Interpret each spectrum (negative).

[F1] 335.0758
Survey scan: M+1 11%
dominant (above 70% of base peak): 171.008 [C3H8O6P-]
major (30-70%): 78.962
minor (10-30%): 152.996 [C3H6O5P-], 243.035
trace (below 10%): 96.969 [H2O4P-], 113.918, 114.024, 261.037
Annotation: Likely formula C9H21O11P ([M-H]-, ion C9H20O11P-). RT 406 s.
Possible structures for C9H21O11P [M-H]- (probability): O=P(O)(OCC(O)CO)OCC(O)C(O)C(O)C(O)CO (in silico), p=16%; not listed, p=84%

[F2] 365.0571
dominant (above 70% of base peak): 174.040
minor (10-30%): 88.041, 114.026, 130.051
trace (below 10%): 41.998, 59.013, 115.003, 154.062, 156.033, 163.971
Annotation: Low-mass fragments fit 115.003 C4H3O4-, 88.041 C3H6NO2-, 59.013 C2H3O2-. Formula: undetermined. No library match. RT 401 s.

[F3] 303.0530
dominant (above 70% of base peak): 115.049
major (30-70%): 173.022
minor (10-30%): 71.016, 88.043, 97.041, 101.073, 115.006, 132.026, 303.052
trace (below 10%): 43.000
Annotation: Low-mass fragments fit 101.073 C4H9N2O-, 97.041 C4H5N2O-. Formula: undetermined. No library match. RT 403 s.

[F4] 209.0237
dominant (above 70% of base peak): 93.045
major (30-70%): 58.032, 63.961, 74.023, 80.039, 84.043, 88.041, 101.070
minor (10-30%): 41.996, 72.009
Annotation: Low-mass fragments fit 88.041 C3H6NO2-, 72.009 C2H2NO2-. Formula: undetermined. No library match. RT 408 s.

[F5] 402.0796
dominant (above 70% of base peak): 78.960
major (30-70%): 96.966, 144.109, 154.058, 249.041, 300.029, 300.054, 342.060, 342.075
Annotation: Ion formula probably C12H21NO12P-. The spectrum may be mixed. RT 409 s.

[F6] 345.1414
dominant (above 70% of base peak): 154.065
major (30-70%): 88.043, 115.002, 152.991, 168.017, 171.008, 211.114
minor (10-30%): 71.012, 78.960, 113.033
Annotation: Formula: undetermined. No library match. RT 409 s.

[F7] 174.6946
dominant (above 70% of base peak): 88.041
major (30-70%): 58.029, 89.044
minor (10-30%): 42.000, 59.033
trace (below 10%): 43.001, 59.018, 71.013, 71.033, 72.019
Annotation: Formula: undetermined. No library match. RT 401 s.

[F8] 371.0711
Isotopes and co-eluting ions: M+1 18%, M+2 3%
dominant (above 70% of base peak): 174.040 [C6H8NO5-]
minor (10-30%): 88.043, 114.018 [C2H3F3NO-], 130.052 [C5H8NO3-], 146.048, 156.032 [C3H7FNO5-]
trace (below 10%): 59.015 [C2H3O2-], 114.057 [C5H8NO2-], 115.006 [CH4FO5-], 197.090
Annotation: Ion formula probably C12H14F3N2O8-. This ion alone may not settle the call. RT 401 s.

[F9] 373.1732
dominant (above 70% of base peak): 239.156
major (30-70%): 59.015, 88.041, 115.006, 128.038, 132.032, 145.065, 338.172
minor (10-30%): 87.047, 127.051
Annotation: Low-mass fragments fit 88.041 C3H6NO2-, 59.015 C2H3O2-. Formula: undetermined. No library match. The spectrum may be mixed. RT 407 s.

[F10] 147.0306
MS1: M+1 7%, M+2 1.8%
dominant (above 70% of base peak): 57.034 [C3H5O-]
major (30-70%): 85.029 [C4H5O2-]
minor (10-30%): 101.026
trace (below 10%): 41.039 [C3H5-], 44.998, 55.021, 59.016, 87.008, 103.042, 129.018
Annotation: Ion formula C5H7O5-; adduct and structure open. This scan alone may not settle the call. RT 405 s.

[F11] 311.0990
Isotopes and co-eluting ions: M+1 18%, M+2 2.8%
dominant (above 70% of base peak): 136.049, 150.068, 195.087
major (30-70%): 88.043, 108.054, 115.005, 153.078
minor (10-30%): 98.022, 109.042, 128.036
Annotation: Tentative formulas, best first: C12H15N4O6- (84% of fragment height). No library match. RT 405 s.

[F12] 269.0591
dominant (above 70% of base peak): 109.042 [C5H5N2O-], 141.047 [C9H5N2-], 171.059 [C7H11N2OS-]
major (30-70%): 82.033
minor (10-30%): 42.996, 78.957, 89.012, 96.971, 100.002, 109.049
Annotation: [M-H]- of C11H14N2O4S; best candidate, uncertain: O=C(CC1CCS(=O)(=O)C1)Nc1ccc[nH]c1=O. RT 405 s.
Possible structures for C11H14N2O4S [M-H]- (probability): O=C(CC1CCS(=O)(=O)C1)Nc1ccc[nH]c1=O, p=66%; not listed, p=34%

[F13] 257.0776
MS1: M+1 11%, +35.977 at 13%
dominant (above 70% of base peak): 128.036 [C5H6NO3-]
minor (10-30%): 82.031, 84.046 [C4H6NO-], 109.042 [C5H5N2O-], 113.072 [C5H9N2O-], 127.049, 169.097 [C8H13N2O2-], 188.985
trace (below 10%): 102.063, 112.041 [C5H6NO2-]
Annotation: Ion formula C10H13N2O6-; adduct and structure open. Likely class: Carboxylic acids and derivatives. This scan alone may not settle the call. RT 404 s.

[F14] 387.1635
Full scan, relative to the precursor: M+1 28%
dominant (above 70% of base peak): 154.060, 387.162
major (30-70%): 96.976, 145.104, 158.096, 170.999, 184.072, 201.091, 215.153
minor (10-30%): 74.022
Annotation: Formula: undetermined. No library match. RT 410 s.

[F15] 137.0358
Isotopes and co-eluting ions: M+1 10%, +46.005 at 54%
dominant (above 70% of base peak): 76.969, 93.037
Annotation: Ion formula C6H5N2O2-; adduct and structure open. This scan alone may not settle the call. Some main peaks are unassigned, so the spectrum may be mixed. RT 408 s.

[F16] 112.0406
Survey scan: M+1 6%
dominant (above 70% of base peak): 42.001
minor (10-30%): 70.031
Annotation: Ion formula probably C5H6NO2-. Possibly formed in the source. Some main peaks are unassigned, so the spectrum may be mixed. RT 401 s.

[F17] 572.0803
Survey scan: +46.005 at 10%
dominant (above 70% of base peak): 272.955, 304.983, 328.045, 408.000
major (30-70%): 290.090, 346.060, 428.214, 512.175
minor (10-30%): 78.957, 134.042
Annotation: [M-H]- of C16H25N5O14P2; a weak lead is CC1OC(OP(=O)(O)OP(=O)(O)OCC2OC(n3cnc4c(N)ncnc43)C(O)C2O)C(O)C(O)C1O or something close to it. Likely class: Purine nucleotides. RT 408 s.
Possible structures for C16H25N5O14P2 [M-H]- (probability): COC1OC(COP(=O)(O)OP(=O)(O)OCC2OC(n3cnc4c(N)ncnc43)C(O)C2O)C(O)C1O, p=30%; CC1OC(OP(=O)(O)OP(=O)(O)OCC2OC(n3cnc4c(N)ncnc43)C(O)C2O)C(O)C(O)C1O, p=22%; Nc1ncnc2c1ncn2C1OC(COP(=O)(O)OP(=O)(O)C2OC(CO)C(O)C(O)C2O)C(O)C1O, p=9%; CNc1ncnc2c1ncn2C1OC(COP(=O)(O)OP(=O)(O)OCC2OC(O)C(O)C2O)C(O)C1O, p=5%; not listed, p=34%

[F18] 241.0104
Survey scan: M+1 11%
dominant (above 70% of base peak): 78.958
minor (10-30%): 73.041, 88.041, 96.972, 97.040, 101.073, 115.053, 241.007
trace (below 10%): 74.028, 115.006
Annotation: Ion formula C6H10O8P-; adduct and structure open. This scan alone may not settle the call. RT 404 s.

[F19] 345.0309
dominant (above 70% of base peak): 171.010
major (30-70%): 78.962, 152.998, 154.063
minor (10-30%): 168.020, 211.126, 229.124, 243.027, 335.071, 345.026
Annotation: Formula: undetermined. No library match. RT 406 s.

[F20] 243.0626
dominant (above 70% of base peak): 109.042 [C5H5N2O-], 127.054
major (30-70%): 128.036 [C5H6NO3-]
minor (10-30%): 71.016, 82.033, 99.057 [C4H7N2O-], 115.005 [C4H3O4-], 155.080, 199.074 [C8H11N2O4-]
trace (below 10%): 42.000 [CNO-]
Annotation: [M-H]- of C9H12N2O6; a weak lead is PyroGlu-Asp, O=C(O)CC(NC(=O)C1CCC(=O)N1)C(=O)O or something close to it. RT 407 s.
Possible structures for C9H12N2O6 [M-H]- (probability): PyroGlu-Asp, O=C(O)CC(NC(=O)C1CCC(=O)N1)C(=O)O, p=65%; not listed, p=35%

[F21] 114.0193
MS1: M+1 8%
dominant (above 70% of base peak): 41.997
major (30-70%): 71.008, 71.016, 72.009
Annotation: Ion formula C4H4NO3-; adduct and structure open. RT 402 s.

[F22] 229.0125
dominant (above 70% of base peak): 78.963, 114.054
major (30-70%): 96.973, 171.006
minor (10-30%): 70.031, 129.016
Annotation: Ion formula probably C5H10O8P-. This scan alone may not settle the call. Some main peaks are unassigned, so the spectrum may be mixed. RT 410 s.

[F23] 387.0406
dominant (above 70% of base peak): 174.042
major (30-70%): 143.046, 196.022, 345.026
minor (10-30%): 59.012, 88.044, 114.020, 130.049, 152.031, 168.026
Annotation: Low-mass fragments fit 114.020 C4H4NO3-. Formula: undetermined. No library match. RT 401 s.

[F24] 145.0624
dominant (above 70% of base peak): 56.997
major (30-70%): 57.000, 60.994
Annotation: Ion formula probably C5H9N2O3-. Some main peaks are unassigned, so the spectrum may be mixed. RT 405 s.

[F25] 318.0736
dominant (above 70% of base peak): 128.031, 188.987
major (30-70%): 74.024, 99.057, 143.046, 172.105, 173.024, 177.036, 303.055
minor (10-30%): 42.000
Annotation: Low-mass fragments fit 99.057 C4H7N2O-, 74.024 C2H4NO2-. Commonly read as 74.024 (glycinate), though other structures fit. Formula: undetermined. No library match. RT 403 s.

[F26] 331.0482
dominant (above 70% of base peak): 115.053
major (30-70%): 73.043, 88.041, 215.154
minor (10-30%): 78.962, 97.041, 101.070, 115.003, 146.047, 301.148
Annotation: Low-mass fragments fit 115.003 C4H3O4-, 97.041 C4H5N2O-, 88.041 C3H6NO2-. Formula: undetermined. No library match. RT 404 s.

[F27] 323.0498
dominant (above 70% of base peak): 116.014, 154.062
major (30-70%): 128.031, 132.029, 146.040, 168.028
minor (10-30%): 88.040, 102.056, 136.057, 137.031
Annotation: Low-mass fragments fit 102.056 C4H8NO2-, 88.040 C3H6NO2-. Formula: undetermined. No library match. RT 407 s.

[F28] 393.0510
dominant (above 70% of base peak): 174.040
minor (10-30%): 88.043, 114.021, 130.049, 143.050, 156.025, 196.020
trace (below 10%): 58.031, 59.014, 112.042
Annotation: Low-mass fragments fit 59.014 C2H3O2-. Formula: undetermined. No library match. RT 401 s.

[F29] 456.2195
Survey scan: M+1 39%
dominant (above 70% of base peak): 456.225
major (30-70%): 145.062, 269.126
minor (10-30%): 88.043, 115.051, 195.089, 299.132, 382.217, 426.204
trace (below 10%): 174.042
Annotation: Mass differences fit C2H2O3 to 382.217. Tentative formulas, best first: C17H34N3O11- (81% of fragment height); C21H34N3O6S- (89% of fragment height). The first would be C17H35N3O11 as [M-H]-. If C17H34N3O11-: fragments: 382.217 C15H32N3O8-, 269.126 C10H21O8-, 195.089 C7H15O6-, 174.042 C6H8NO5-, 145.062 C5H9N2O3-, 115.051 C4H7N2O2-. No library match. RT 402 s.

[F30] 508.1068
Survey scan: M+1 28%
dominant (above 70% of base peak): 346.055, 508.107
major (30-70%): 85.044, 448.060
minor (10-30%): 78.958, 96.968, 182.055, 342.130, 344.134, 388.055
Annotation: Mass differences fit C6H10O5 to 346.055. Formula: undetermined. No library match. RT 410 s.

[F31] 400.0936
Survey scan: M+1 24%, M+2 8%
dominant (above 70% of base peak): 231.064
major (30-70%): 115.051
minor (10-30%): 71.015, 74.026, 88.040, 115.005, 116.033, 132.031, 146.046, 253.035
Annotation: Low-mass fragments fit 115.005 C4H3O4-, 88.040 C3H6NO2-, 74.026 C2H4NO2-, 71.015 C3H3O2-. Commonly read as 74.026 (glycinate), though other structures fit. Formula: undetermined. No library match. RT 401 s.

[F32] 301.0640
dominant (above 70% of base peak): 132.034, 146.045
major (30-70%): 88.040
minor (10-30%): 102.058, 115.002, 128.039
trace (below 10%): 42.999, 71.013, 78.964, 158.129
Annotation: Low-mass fragments fit 88.040 C3H6NO2-, 71.013 C3H3O2-. Formula: undetermined. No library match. RT 406 s.

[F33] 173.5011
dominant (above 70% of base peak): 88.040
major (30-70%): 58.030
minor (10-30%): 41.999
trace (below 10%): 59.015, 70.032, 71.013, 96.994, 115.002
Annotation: Formula: undetermined. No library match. The spectrum may be mixed. RT 402 s.

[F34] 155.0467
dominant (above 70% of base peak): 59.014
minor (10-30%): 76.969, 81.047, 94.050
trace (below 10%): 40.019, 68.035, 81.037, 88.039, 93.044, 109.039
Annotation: Tentative formulas, best first: C6H7N2O3- (47% of fragment height); C4H12O4P- (35% of fragment height). If C6H7N2O3-: fragment formulas: 81.047 C4H5N2-, 59.014 C2H3O2-. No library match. The spectrum may be mixed. RT 406 s.

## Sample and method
Organism or sample type: Homo sapiens
Instrument: ABI Sciex 6600 TripleTOF
Material: Cultured cells
Strain: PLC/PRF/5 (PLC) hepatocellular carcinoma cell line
Genotype: wild type
Run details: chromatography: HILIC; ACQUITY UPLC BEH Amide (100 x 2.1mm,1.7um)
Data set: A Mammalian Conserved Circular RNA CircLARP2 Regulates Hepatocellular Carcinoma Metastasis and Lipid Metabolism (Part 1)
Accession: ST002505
